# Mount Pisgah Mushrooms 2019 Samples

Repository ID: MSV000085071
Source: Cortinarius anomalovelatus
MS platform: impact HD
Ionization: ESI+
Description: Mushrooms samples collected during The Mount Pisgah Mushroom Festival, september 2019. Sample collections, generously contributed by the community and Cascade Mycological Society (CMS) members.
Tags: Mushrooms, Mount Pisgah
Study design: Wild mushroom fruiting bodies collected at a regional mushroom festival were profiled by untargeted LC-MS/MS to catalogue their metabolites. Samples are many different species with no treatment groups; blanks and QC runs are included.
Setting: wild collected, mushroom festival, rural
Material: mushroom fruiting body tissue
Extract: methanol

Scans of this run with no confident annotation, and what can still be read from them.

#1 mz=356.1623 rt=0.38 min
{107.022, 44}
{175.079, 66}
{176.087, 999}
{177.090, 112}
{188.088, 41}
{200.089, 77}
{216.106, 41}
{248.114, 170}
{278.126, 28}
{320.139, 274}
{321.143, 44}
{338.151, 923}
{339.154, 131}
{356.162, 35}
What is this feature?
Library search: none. No formula scored well. Losses from the precursor: H2O to 338.151, 2 H2O to 320.139.

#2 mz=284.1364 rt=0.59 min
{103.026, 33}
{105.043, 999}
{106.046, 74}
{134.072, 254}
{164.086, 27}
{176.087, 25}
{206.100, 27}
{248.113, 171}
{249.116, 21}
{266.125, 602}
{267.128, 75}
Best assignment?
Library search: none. No formula scored well. Losses from the precursor: H2O to 266.125.

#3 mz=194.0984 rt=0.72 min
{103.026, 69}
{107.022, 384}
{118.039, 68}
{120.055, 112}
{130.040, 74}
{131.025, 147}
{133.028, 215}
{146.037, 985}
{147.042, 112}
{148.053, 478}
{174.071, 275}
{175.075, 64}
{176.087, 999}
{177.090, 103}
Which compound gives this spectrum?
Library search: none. No formula scored well. Losses from the precursor: H2O to 176.087.

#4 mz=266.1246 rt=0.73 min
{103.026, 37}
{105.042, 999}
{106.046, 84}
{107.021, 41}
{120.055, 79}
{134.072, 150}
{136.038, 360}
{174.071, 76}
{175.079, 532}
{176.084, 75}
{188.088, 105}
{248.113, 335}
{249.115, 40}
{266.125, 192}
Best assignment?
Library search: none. No formula scored well. Losses from the precursor: H2O to 248.113. Small ions: 120.055 C6H6N3+.

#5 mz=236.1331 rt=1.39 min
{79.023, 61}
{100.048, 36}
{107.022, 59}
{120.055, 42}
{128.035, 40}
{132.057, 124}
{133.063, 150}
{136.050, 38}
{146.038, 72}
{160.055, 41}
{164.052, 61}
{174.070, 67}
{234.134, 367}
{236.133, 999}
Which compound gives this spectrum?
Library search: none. No formula scored well.

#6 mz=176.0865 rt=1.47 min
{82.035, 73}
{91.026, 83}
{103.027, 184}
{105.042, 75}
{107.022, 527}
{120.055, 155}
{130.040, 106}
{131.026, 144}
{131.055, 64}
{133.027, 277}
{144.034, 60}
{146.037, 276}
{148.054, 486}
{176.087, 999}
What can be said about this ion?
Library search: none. No formula scored well.

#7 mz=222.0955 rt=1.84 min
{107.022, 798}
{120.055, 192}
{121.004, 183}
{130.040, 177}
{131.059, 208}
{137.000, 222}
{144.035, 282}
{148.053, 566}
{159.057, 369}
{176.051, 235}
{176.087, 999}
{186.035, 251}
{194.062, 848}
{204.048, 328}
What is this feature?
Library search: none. No formula scored well.

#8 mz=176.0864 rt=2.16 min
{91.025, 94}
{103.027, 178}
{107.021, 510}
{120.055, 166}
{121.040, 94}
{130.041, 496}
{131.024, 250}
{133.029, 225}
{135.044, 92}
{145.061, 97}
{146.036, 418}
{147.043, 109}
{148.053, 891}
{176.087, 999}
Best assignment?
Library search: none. No formula scored well.

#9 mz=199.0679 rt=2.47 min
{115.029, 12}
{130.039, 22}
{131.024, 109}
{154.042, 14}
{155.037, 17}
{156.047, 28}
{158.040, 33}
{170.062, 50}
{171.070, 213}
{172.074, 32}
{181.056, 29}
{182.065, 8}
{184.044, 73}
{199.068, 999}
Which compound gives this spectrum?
Likely calcium adduct ion: CaC11H13N+. Confidence 0.52.

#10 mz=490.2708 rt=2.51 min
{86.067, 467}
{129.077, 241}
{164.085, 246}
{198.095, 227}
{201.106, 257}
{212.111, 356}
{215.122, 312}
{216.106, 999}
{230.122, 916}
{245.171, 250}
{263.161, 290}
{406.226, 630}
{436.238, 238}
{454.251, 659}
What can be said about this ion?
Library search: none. No formula scored well. Losses from the precursor: 3 H2O to 436.238.

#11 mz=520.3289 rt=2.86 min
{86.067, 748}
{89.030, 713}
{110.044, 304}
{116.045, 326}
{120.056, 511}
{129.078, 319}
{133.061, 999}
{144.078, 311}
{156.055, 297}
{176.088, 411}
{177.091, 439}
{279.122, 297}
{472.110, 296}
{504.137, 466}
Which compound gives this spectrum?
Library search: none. No formula scored well. Small ions: 120.056 C6H6N3+.

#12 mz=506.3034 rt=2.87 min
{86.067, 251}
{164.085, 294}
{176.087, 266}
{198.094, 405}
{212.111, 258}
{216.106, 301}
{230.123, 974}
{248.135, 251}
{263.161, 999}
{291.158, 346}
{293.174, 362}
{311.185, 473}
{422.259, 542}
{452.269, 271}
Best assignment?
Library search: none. No formula scored well. Losses from the precursor: 3 H2O to 452.269.

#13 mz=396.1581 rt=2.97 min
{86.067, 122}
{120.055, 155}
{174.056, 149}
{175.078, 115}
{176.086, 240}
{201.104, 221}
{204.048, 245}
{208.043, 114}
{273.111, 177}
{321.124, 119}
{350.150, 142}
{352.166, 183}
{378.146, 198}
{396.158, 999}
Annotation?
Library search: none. No formula scored well. Losses from the precursor: H2O to 378.146, CH2O2 to 350.150, C2H5NO2 to 321.124. Small ions: 120.055 C6H6N3+.

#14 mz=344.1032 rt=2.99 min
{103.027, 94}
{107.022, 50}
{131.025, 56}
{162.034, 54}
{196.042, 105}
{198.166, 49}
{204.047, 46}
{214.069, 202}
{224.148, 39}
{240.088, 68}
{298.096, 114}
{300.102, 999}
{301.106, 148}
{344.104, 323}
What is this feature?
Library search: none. No formula scored well. Losses from the precursor: CH2O2 to 298.096.

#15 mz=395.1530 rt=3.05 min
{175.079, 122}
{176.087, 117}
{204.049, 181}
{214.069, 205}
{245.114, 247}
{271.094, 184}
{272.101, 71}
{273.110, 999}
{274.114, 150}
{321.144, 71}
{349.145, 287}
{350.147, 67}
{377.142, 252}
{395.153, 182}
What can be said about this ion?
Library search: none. No formula scored well. Losses from the precursor: H2O to 377.142, CH2O2 to 349.145.

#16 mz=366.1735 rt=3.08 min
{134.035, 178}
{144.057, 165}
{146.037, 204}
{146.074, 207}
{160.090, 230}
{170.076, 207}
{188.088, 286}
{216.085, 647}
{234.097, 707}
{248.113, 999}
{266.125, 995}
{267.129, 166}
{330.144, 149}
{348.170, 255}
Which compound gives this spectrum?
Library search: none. No formula scored well.

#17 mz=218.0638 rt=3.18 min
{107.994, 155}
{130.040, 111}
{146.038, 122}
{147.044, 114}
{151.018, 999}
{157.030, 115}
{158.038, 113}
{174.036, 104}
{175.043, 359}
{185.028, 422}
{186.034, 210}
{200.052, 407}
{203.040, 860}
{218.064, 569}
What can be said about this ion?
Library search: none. No formula scored well. Losses from the precursor: H2O to 200.052.

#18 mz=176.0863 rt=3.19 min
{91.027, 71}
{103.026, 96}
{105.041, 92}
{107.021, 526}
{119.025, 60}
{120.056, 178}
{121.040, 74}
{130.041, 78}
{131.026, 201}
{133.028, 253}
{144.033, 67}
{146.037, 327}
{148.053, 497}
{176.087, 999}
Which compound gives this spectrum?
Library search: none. No formula scored well.

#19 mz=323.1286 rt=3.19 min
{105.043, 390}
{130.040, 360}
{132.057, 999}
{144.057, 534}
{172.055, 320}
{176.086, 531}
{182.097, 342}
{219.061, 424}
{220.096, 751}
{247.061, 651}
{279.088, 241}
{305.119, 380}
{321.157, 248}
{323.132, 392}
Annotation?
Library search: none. No formula scored well.

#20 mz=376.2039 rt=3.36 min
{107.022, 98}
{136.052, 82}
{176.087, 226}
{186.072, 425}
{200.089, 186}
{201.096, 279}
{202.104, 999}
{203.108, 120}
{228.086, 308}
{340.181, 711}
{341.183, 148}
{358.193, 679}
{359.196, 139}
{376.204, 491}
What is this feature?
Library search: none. No formula scored well. Losses from the precursor: H2O to 358.193, 2 H2O to 340.181.

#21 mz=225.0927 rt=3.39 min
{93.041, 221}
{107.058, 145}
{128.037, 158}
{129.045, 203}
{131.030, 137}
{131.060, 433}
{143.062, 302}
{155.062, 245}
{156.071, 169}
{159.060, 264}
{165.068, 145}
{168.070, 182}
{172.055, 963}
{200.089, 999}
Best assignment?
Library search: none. No formula scored well.

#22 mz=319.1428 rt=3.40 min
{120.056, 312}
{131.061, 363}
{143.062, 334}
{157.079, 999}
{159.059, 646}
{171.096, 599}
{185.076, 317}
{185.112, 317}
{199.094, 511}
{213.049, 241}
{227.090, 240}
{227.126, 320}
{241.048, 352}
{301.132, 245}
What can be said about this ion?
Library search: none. No formula scored well. Losses from the precursor: H2O to 301.132. Small ions: 131.061 C8H7N2+.

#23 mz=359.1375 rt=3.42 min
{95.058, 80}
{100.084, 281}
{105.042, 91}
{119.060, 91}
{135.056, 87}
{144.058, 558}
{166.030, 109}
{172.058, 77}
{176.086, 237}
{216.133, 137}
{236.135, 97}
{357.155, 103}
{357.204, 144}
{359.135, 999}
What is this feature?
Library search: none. No formula scored well. Small ions: 119.060 C7H7N2+.

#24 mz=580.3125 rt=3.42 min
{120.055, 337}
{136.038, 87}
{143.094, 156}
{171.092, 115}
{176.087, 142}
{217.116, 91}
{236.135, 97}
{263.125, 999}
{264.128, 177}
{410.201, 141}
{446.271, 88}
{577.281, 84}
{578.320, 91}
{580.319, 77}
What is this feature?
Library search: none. No formula scored well. Small ions: 171.092 C11H11N2+, 120.055 C6H6N3+.

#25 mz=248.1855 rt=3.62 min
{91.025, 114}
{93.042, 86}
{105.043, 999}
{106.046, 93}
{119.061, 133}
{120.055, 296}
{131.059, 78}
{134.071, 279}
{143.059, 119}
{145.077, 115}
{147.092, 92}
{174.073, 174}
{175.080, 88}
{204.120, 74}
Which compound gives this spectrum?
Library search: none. No formula scored well. Small ions: 120.055 C6H6N3+.

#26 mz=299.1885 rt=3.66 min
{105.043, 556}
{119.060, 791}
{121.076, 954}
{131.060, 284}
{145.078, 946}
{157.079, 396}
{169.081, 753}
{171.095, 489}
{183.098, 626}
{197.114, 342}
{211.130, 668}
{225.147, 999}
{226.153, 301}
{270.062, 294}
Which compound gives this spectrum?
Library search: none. No formula scored well. Small ions: 131.060 C8H7N2+, 121.076 C7H9N2+.

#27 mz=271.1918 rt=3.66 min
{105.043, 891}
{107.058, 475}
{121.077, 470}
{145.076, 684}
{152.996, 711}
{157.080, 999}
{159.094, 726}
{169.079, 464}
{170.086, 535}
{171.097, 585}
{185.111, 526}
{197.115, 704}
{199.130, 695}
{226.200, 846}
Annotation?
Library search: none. No formula scored well. Small ions: 145.076 C9H9N2+.

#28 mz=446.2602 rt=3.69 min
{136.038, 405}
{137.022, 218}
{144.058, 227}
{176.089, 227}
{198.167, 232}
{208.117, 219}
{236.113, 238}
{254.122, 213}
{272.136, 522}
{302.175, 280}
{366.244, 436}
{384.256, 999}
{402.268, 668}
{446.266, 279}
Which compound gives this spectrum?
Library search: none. No formula scored well. Losses from the precursor: CO2 to 402.268.

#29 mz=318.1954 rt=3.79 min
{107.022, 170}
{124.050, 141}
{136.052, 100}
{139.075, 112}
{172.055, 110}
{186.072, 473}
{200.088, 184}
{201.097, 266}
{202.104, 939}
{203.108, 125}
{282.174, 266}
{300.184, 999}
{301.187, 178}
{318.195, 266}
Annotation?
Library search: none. No formula scored well. Losses from the precursor: H2O to 300.184, 2 H2O to 282.174.
